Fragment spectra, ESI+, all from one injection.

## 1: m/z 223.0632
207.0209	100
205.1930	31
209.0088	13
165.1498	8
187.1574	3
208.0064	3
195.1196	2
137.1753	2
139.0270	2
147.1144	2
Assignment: Reads as siloxane background ion. A better scan would help confirm this. Observed at 8.3 min.

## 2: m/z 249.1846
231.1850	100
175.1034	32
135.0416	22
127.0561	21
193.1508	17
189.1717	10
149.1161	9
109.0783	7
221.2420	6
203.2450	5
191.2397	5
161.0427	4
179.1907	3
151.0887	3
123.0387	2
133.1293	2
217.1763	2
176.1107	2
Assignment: Ion formula C16H25O2+; adduct and structure open. A better scan would help confirm this. Some main peaks are unassigned, so the spectrum may be mixed. Observed at 8.5 min.

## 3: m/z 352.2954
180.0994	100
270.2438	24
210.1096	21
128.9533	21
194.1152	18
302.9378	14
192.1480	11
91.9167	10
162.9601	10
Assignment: Best ion formula, uncertain: C20H38N3O2+. A better scan would help confirm this. Observed at 8.6 min.

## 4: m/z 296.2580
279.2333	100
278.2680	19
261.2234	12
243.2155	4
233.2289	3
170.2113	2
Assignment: Best ion formula, uncertain: C18H34NO2+. Observed at 8.9 min.

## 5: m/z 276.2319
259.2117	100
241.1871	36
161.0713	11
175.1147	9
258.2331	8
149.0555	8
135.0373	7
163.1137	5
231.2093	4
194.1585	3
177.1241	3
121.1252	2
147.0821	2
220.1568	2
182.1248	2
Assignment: Ion formula C18H30NO+; adduct and structure open. A better scan would help confirm this. Some main peaks are unassigned, so the spectrum may be mixed. Observed at 9.0 min.

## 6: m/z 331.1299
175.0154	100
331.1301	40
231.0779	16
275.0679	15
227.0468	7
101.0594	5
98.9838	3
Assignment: Best ion formula, uncertain: C15H24O6P+. Observed at 9.0 min.
Ranked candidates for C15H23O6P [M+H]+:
  CCCCOP(=O)(OCC1(CO)COC1)Oc1ccccc1 (in silico): 0.15
  other: 0.85
Fragment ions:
  331.1301: C15H24O6P+ precursor
  275.0679: C11H16O6P+ (loss of C4H8)
  231.0779: C10H16O4P+
  227.0468: C10H12O4P+
  175.0154: C6H8O4P+
  101.0594: C5H9O2+

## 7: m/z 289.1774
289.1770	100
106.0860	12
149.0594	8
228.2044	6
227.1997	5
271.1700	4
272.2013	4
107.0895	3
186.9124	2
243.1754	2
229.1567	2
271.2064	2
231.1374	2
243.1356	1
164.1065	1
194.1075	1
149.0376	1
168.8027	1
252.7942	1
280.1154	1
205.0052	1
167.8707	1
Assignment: Neutral losses: C2H6O to 243.1356, C2H4O2 to 229.1567. Fragments with one fitting formula: 106.0860 C4H12NO2+. Observed at 9.2 min.

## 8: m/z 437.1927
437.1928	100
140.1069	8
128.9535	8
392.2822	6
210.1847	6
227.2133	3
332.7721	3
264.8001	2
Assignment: Best ion formula, uncertain: C24H30NaO6+. A better scan would help confirm this. Observed at 9.2 min.

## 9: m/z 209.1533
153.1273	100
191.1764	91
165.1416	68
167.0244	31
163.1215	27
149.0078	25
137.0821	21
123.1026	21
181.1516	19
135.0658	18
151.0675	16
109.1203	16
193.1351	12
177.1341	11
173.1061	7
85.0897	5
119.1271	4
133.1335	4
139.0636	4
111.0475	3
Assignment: Best ion formula, uncertain: C13H21O2+. Some main peaks are unassigned, so the spectrum may be mixed. Observed at 9.2 min.

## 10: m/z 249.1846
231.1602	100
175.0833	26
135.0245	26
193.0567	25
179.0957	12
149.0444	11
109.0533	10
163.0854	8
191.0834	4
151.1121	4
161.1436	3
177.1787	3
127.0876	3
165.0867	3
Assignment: Ion formula C16H25O2+; adduct and structure open. A better scan would help confirm this. Some main peaks are unassigned, so the spectrum may be mixed. Observed at 9.4 min.

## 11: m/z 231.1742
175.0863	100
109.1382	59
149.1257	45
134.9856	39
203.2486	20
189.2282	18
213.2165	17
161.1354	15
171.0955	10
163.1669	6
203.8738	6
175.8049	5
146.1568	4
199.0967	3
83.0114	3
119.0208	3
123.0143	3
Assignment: Ion formula C16H23O+; adduct and structure open. A better scan would help confirm this. Some main peaks are unassigned, so the spectrum may be mixed. Observed at 9.6 min.

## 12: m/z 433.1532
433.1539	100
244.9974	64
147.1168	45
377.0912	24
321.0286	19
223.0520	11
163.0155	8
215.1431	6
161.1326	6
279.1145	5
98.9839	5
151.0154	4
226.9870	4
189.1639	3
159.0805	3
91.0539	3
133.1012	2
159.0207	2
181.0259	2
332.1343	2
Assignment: Ranked ion formulas (unconfirmed): C19H31O7P2+, score 0.28. Neutral losses: C4H8 to 377.0912. Fragments with one fitting formula: 161.1326 C12H17+, 147.1168 C11H15+. Observed at 9.6 min.

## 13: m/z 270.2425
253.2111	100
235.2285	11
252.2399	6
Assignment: Ion formula C16H32NO2+; adduct and structure open. Some main peaks are unassigned, so the spectrum may be mixed. Observed at 9.8 min.

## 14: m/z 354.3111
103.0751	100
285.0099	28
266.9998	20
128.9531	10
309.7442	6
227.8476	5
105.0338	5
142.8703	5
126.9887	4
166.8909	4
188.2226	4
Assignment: Reads as siloxane background ion. A better scan would help confirm this. Observed at 9.9 min.

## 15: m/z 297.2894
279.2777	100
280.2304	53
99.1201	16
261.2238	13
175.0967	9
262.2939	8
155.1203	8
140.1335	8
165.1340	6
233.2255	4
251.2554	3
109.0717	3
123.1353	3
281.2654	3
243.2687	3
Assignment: Best ion formula, uncertain: C18H37N2O+. Observed at 10.0 min.

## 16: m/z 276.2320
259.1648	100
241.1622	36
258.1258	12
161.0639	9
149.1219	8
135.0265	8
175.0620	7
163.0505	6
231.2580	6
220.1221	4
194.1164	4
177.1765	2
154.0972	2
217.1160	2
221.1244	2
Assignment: Ion formula C18H30NO+; adduct and structure open. A better scan would help confirm this. Some main peaks are unassigned, so the spectrum may be mixed. Observed at 10.0 min.

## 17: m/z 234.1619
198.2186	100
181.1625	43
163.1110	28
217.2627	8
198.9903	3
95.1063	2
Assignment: Best ion formula, uncertain: C12H25ClNO+. A better scan would help confirm this. Some main peaks are unassigned, so the spectrum may be mixed. Observed at 10.1 min.

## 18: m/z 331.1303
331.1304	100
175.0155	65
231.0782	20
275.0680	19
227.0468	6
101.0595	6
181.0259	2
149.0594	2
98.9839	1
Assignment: Best ion formula, uncertain: C15H24O6P+. Observed at 10.2 min.
Ranked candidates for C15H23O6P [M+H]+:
  CCCCOP(=O)(OCC1(CO)COC1)Oc1ccccc1 (in silico): 0.15
  other: 0.85
Fragment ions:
  331.1304: C15H24O6P+ precursor
  275.0680: C11H16O6P+ (loss of C4H8)
  231.0782: C10H16O4P+
  227.0468: C10H12O4P+
  175.0155: C6H8O4P+
  101.0595: C5H9O2+

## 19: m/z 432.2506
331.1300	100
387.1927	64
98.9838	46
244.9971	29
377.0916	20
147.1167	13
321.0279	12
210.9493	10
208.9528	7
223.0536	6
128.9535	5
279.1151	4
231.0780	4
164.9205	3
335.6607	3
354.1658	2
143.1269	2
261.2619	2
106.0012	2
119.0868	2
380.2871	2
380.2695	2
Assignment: Neutral losses: C2H7N to 387.1927. Fragments with one fitting formula: 147.1167 C11H15+. Observed at 10.2 min.

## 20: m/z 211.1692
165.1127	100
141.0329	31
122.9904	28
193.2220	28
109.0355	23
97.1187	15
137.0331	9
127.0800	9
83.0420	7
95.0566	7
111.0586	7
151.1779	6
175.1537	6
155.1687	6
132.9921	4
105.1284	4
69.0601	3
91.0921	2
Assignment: Ion formula C13H23O2+; adduct and structure open. A better scan would help confirm this. Some main peaks are unassigned, so the spectrum may be mixed. Observed at 10.3 min.

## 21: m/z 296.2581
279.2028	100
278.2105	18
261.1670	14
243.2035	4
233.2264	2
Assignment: Ion formula C18H34NO2+; adduct and structure open. A better scan would help confirm this. Some main peaks are unassigned, so the spectrum may be mixed. Observed at 10.3 min.

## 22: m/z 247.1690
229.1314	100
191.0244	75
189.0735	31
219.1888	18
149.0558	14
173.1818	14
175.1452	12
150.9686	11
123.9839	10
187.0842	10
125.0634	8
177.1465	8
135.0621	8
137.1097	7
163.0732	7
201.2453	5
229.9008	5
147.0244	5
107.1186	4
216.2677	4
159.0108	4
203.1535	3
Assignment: Ion formula C16H23O2+; adduct and structure open. A better scan would help confirm this. Some main peaks are unassigned, so the spectrum may be mixed. Observed at 10.5 min.

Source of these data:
Species: Homo sapiens
MS platform: LTQ Orbitrap Velos
Sample metadata: treatment: MERS-CoV expressing RFP infection; method: lipidomics, positive mode; material: Calu-3 2B4 cells; time: 12 hours
Project: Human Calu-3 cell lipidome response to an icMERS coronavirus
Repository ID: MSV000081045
